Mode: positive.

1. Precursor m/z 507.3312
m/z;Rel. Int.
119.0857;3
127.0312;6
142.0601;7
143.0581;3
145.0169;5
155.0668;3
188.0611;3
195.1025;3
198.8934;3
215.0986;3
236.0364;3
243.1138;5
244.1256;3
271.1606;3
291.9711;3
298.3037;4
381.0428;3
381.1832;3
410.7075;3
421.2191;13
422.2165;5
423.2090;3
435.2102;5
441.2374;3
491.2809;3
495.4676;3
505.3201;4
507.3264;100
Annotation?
Ion formula probably C29H47O7+. This scan alone may not settle the call. Elutes at 6.2 min.

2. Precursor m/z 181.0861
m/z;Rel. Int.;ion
97.9668;30;
107.0479;100;C7H7O+
108.0545;57;
168.0586;7;
What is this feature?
Likely formula C10H12O3 ([M+H]+, ion C10H13O3+). Elutes at 6.3 min.

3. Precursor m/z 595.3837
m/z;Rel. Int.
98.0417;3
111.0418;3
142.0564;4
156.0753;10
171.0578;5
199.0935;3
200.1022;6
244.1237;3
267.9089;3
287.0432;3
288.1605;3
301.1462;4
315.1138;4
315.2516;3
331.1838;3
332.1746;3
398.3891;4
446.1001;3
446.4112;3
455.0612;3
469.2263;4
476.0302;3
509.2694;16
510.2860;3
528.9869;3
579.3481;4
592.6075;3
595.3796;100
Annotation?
Ion formula probably C33H55O9+. This scan alone may not settle the call. Elutes at 6.2 min.

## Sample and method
Acquired on: maXis
Dose: 10 µM
Run type: standard
Extract: methanol
Dataset: NIH Pharmacologically Active Library
